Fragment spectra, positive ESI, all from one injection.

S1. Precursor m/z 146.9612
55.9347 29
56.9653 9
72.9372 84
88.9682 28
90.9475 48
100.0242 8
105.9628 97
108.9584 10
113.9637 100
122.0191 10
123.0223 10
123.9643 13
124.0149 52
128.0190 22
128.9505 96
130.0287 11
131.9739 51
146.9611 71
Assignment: Likely inorganic or metal-containing ion. RT 18 s.

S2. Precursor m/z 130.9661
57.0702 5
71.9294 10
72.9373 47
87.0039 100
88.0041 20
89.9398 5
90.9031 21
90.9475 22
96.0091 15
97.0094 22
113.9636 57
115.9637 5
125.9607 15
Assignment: Likely inorganic or metal-containing ion. RT 323 s.

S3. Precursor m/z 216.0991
60.0890 4
66.9349 4
67.0338 4
92.9497 6
151.9373 9
157.0259 100 C8H6NaO2+ (C3H9N lost)
216.0992 20 precursor
Assignment: Ion C11H15NNaO2+, likely [M+Na]+ of C11H15NO2; structure open. This scan alone may not settle the call. RT 148 s.

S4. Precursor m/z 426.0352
108.0442 12 C6H6NO+
126.0964 7
156.0113 100 C6H6NO2S+
298.8630 7
329.0254 17 C10H11N5O4S2+•
Assignment: Ion C15H16N5O4S3+, likely [M+H]+ of C15H15N5O4S3; structure open. Class: Benzene and substituted derivatives. This scan alone may not settle the call. RT 224 s.
Candidates for C15H15N5O4S3 [M+H]+, with the chance of each: Cc1nnc(NS(=O)(=O)c2ccc(NS(=O)(=O)c3ccc(N)cc3)cc2)s1 (in silico) (18%); something else (82%)

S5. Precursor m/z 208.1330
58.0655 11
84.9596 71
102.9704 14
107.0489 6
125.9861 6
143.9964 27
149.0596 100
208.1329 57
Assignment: Composition C12H18NO2+; not identified further. RT 17 s.

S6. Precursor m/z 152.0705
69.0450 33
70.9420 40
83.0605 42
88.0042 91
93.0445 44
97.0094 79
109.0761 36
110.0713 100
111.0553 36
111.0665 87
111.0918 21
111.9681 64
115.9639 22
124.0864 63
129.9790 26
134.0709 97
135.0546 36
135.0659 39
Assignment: Ion formula probably C8H10NO2+. RT 710 s.

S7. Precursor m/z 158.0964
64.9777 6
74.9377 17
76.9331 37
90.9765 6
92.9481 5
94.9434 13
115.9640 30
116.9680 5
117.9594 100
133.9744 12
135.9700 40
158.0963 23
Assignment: Likely inorganic or metal-containing ion. RT 710 s.

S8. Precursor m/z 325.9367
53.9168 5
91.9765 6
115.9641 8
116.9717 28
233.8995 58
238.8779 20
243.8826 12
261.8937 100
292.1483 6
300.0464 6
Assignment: Likely inorganic or metal-containing ion. RT 602 s.

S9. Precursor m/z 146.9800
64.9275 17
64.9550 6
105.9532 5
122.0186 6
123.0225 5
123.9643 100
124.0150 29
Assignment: Likely inorganic or metal-containing ion. This scan alone may not settle the call. RT 269 s.

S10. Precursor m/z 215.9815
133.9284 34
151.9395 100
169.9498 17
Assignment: Likely inorganic or metal-containing ion. RT 716 s.

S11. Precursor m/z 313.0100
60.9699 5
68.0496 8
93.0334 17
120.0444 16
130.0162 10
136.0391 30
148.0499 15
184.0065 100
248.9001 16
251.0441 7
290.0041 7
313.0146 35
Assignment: No confident formula. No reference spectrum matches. RT 176 s.

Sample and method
Instrument: Q Exactive
Material: six sulfa drug standard mix
Extract: methanol-water (1:1)
Method: C18 positive mode Q Exactive
Run type: standard
Study: ONR Primary - Human-Plasma
MassIVE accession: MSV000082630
